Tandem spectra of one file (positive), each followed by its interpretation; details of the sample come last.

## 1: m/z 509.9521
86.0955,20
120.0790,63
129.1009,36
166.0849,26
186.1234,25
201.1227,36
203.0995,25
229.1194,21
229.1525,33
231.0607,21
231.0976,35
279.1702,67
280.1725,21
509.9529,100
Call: Small ions: 86.0955 C5H12N+. Often a marker: 86.0955 (leucine or isoleucine immonium); isomers are possible. Eluted at 3.7 min.

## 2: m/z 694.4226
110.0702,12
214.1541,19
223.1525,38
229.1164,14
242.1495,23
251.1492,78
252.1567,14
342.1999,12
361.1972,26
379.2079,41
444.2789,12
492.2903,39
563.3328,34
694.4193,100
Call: C32H56N9O8+; most likely C32H55N9O8 as [M+H]+. No structure assigned. Estimated probability 0.88. Eluted at 3.8 min.

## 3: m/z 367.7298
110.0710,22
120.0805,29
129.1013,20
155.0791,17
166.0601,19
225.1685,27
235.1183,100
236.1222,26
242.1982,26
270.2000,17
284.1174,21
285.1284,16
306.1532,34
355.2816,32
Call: Small ions: 120.0805 C8H10N+. Often a marker: 120.0805 (phenylalanine immonium); isomers are possible. Eluted at 3.7 min.

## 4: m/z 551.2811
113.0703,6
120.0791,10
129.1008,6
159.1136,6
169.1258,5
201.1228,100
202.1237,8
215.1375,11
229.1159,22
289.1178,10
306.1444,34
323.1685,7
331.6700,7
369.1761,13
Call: C25H39N6O8+; most likely C25H38N6O8 as [M+H]+. No structure assigned. Estimated probability 0.80. Eluted at 3.7 min.

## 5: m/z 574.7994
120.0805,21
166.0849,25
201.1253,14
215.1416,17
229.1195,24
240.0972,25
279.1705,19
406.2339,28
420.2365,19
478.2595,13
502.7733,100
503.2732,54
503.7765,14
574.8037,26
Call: Small ions: 120.0805 C8H10N+. Often a marker: 120.0805 (phenylalanine immonium); isomers are possible. Eluted at 3.8 min.

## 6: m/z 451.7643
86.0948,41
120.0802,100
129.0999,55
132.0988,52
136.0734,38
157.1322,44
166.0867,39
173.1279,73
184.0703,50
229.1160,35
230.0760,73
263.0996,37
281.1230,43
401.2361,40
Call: Small ions: 120.0802 C8H10N+. Often a marker: 120.0802 (phenylalanine immonium); isomers are possible. Eluted at 3.8 min.

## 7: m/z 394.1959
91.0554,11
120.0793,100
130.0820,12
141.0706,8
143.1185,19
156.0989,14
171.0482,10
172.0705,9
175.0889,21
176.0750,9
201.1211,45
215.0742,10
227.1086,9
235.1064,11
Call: Tentative composition C19H28N3O6+. Estimated probability 0.69. Eluted at 3.8 min.
Chance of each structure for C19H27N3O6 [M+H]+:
- Asp-Leu-Phe, CC(C)CC(NC(=O)C(N)CC(=O)O)C(=O)NC(Cc1ccccc1)C(=O)O: 8%
- Asp-Phe-Leu, CC(C)CC(NC(=O)C(Cc1ccccc1)NC(=O)C(N)CC(=O)O)C(=O)O: 6%
- Phe-Asp-Leu, CC(C)CC(NC(=O)C(CC(=O)O)NC(=O)C(N)Cc1ccccc1)C(=O)O: 5%
- Asp-Phe-Ile, CCC(C)C(NC(=O)C(Cc1ccccc1)NC(=O)C(N)CC(=O)O)C(=O)O: 4%
- none of these: 77%

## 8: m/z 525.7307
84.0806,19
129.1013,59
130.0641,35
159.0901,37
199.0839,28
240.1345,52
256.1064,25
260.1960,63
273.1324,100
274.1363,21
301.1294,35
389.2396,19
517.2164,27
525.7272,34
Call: Small ions: 159.0901 C10H11N2+, 130.0641 C9H8N+, 84.0806 C5H10N+. Often a marker: 159.0901 (tryptophan immonium), 130.0641 (indole methylene), 84.0806 (lysine or pipecolate immonium); isomers are possible. Eluted at 3.8 min.

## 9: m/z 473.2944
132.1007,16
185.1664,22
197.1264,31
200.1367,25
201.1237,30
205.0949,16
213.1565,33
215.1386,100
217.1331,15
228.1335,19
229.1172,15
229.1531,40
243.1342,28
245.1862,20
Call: Tentative composition C22H41N4O7+. A better scan would help confirm this. Estimated probability 0.71. Eluted at 3.8 min.

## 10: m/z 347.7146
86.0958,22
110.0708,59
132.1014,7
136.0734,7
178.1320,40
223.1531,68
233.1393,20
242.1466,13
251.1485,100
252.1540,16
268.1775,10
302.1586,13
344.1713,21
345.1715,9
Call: Small ions: 132.1014 C6H14NO2+, 86.0958 C5H12N+. Often a marker: 86.0958 (leucine or isoleucine immonium); isomers are possible. Eluted at 3.8 min.

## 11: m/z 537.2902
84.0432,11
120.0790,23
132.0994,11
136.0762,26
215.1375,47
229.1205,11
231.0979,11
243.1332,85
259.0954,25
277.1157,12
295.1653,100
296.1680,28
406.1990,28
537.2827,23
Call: C26H41N4O8+; most likely C26H40N4O8 as [M+H]+. No structure assigned. Likely class: Polypeptides. Estimated probability 0.89. Eluted at 3.8 min.

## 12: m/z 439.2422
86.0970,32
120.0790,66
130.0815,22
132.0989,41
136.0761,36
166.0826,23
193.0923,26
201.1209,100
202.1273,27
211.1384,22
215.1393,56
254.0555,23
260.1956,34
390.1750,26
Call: Tentative composition C22H35N2O7+. A better scan would help confirm this. Eluted at 3.8 min.

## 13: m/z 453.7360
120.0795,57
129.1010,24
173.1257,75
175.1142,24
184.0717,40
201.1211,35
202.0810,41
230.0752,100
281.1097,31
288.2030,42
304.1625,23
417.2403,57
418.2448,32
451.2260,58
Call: Small ions: 120.0795 C8H10N+. Often a marker: 120.0795 (phenylalanine immonium); isomers are possible. Eluted at 3.8 min.

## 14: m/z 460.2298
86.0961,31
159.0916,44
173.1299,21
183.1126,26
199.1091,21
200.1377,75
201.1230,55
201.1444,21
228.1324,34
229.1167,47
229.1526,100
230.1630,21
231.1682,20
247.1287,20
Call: Small ions: 86.0961 C5H12N+. Often a marker: 86.0961 (leucine or isoleucine immonium); isomers are possible. Eluted at 3.7 min.

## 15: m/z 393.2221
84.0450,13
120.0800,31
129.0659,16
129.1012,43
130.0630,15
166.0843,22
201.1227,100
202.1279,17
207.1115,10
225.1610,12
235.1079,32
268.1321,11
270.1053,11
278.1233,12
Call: Small ions: 120.0800 C8H10N+. Often a marker: 120.0800 (phenylalanine immonium); isomers are possible. Eluted at 3.7 min.

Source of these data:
Sample origin: Homo sapiens
Mass spectrometer: maXis
Study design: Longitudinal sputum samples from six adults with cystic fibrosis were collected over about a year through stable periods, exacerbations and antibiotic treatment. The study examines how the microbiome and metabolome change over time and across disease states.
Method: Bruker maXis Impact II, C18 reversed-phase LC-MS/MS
Clinical group: cystic fibrosis
Material: sputum
Extract: ethyl acetate and methanol
Study: Longitudinal CF Sputum Samples
